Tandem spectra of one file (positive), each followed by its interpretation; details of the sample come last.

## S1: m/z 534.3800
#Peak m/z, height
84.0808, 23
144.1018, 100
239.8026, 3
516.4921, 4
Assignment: Best ion formula, uncertain: C31H52NO6+. This scan alone may not settle the call. Confidence 0.70. Elutes at 4.8 min.

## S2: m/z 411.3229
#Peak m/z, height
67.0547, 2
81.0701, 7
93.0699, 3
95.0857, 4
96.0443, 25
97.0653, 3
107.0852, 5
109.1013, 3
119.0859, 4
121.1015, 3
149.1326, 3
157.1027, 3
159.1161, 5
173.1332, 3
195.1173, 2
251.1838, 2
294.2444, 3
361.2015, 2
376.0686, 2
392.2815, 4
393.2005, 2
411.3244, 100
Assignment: By mass alone: 159.1161 C12H15+, 107.0852 C8H11+, 96.0443 C5H6NO+, 95.0857 C7H11+, 81.0701 C6H9+. No confident formula. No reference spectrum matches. Elutes at 4.8 min.

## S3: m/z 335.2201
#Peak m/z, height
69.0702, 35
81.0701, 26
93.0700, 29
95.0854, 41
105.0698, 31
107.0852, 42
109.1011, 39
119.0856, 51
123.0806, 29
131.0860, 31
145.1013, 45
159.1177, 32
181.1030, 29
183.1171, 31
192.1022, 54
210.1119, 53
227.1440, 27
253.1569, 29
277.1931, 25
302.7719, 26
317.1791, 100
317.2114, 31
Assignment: Best ion formula, uncertain: C18H32NaO4+. This scan alone may not settle the call. Confidence 0.73. Elutes at 4.8 min.

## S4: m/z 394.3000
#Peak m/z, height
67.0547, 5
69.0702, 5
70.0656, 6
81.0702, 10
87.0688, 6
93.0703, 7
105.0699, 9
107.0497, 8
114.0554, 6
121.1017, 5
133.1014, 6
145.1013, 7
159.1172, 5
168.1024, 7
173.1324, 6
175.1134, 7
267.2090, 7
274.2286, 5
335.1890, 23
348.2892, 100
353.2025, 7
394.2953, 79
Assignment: By mass alone: 145.1013 C11H13+, 107.0497 C7H7O+, 105.0699 C8H9+, 93.0703 C7H9+, 81.0702 C6H9+. No confident formula. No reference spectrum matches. Elutes at 4.8 min.

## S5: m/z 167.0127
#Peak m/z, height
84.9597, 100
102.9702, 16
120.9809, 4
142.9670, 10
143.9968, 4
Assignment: Reads as inorganic or metal-containing ion. Confidence 0.80. Elutes at 4.8 min.

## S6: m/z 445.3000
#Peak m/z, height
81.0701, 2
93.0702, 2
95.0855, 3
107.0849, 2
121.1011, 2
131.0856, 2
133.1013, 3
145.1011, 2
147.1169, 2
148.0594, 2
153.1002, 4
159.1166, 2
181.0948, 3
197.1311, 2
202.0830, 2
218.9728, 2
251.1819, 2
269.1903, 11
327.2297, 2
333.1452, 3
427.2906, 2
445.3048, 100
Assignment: Neutral losses: H2O to 427.2906. By mass alone: 147.1169 C11H15+, 133.1013 C10H13+, 121.1011 C9H13+, 95.0855 C7H11+, 93.0702 C7H9+. No confident formula. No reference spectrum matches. Elutes at 4.9 min.

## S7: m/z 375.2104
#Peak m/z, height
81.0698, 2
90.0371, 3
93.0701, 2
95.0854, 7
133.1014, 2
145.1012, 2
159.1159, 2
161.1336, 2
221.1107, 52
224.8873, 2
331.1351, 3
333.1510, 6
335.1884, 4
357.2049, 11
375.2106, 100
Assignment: By mass alone: 95.0854 C7H11+. Candidate ion formulas, none certain: C21H31N2O2S+ 0.09. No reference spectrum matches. Elutes at 4.8 min.

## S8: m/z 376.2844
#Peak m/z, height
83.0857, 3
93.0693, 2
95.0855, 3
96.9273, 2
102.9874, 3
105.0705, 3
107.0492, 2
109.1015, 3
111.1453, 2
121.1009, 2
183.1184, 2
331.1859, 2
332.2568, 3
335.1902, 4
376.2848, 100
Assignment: Assigned ions: 109.1015 C8H13+, 105.0705 C8H9+, 95.0855 C7H11+. Best ion formula, uncertain: C23H38NO3+. Confidence 0.83. Elutes at 4.9 min.
Candidates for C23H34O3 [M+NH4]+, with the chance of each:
  C#CC1(O)CCC2C3CCC4CC5(CCC4(C)C3CCC21C)OCCO5, p=0.06
  C#CC1(O)CCC2(C)C(CCC3C2CCC2(C)C3CCC23OCCO3)C1, p=0.04
  other, p=0.90

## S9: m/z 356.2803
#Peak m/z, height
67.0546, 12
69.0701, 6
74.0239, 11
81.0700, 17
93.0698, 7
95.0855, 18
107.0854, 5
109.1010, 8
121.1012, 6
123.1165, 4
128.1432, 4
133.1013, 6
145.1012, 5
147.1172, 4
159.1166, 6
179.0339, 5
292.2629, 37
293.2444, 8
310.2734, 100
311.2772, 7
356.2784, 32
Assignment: Likely formula C20H37NO4 ([M+H]+, ion C20H38NO4+). This scan alone may not settle the call. Confidence 0.76. Elutes at 4.8 min.
Candidates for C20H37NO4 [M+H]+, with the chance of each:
  NC(CCCCCCCCC=CCCCCCCCC(=O)O)C(=O)O (in silico), p=0.10
  18-(carboxymethylamino)octadec-9-enoic acid, O=C(O)CCCCCCCC=CCCCCCCCCNCC(=O)O, p=0.08
  other, p=0.82

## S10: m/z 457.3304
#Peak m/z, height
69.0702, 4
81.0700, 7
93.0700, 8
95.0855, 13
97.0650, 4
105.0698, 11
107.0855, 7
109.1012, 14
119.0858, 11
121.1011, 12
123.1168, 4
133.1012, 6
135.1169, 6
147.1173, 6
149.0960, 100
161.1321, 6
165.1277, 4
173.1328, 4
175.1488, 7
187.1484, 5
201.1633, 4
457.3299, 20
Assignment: Composition C29H45O4+; not identified further. This scan alone may not settle the call. Confidence 0.96. Elutes at 4.9 min.
Candidates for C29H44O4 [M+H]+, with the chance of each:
  30-Norhederagenin, C=C1CCC2(C(=O)O)CCC3(C)C(=CCC4C5(C)CCC(O)C(C)(CO)C5CCC43C)C2C1, p=0.12
  CC1=C2C3=CCC4C5(C)CC(O)C(O)C(C)C5CCC4(C)C3(C)CCC2(C(=O)O)CCC1C, p=0.05
  other, p=0.83

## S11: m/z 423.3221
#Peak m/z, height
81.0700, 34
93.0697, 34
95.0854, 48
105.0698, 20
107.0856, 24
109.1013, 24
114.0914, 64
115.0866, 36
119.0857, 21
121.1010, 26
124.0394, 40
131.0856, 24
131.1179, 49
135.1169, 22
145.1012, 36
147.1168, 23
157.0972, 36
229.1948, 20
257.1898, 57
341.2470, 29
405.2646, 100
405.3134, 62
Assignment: By mass alone: 145.1012 C11H13+, 131.1179 C6H15N2O+, 124.0394 C6H6NO2+, 114.0914 C6H12NO+, 95.0854 C7H11+. No confident formula. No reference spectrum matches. Elutes at 4.9 min.

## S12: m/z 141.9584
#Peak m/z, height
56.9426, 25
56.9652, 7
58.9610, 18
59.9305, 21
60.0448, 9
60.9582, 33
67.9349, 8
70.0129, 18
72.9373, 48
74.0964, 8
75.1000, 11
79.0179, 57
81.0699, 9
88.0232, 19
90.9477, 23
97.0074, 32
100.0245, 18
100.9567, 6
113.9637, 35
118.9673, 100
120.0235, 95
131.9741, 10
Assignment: Reads as inorganic or metal-containing ion. This scan alone may not settle the call. Confidence 0.78. Elutes at 4.8 min.

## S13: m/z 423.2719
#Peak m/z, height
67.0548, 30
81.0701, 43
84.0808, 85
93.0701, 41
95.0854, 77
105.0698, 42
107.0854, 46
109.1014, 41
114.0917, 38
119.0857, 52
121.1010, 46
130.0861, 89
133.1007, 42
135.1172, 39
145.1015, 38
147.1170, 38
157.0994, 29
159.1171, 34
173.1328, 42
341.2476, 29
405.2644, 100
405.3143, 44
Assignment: By mass alone: 130.0861 C6H12NO2+, 121.1010 C9H13+, 119.0857 C9H11+, 95.0854 C7H11+, 84.0808 C5H10N+. Commonly read as 84.0808 (lysine or pipecolate immonium), though other structures fit. No confident formula. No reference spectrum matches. Elutes at 4.9 min.

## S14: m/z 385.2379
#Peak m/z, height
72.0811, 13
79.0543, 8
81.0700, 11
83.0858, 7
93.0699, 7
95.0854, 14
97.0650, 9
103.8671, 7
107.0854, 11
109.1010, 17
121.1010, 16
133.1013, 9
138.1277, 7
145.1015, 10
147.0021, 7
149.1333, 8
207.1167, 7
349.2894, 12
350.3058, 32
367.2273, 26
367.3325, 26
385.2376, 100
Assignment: Neutral losses: H2O to 367.2273. Composition C24H33O4+; not identified further. Class: Steroids and steroid derivatives. This scan alone may not settle the call. Confidence 0.97. Elutes at 4.9 min.
Candidates, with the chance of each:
  Dehydrocholic acid, CC(CCC(=O)O)C1CCC2C3C(=O)CC4CC(=O)CCC4(C)C3CC(=O)C12C as [M+H-H2O]+, p=0.29
  CC(CCC(=O)O)C1CCC2C3C=CC4=CC(=O)C5OC5C4(C)C3CCC12C as [M+H]+, p=0.04
  other, p=0.67

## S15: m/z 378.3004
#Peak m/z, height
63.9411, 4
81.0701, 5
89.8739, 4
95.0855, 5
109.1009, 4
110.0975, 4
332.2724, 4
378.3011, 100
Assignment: Composition C23H40NO3+; not identified further. Elutes at 4.9 min.

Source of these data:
Sample origin: Mus musculus
MS platform: Q Exactive
Time: surgery
Sleep: sleep deprivation
Treatment: BBS (control)
Extract: methanol-water (1:1)
Latitude and longitude as deposited: 42.06 N, 87.67 W
Material: stool
Strain: C57BL/6N
Method: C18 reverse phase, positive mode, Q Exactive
Data set: ONR Primary - Stool
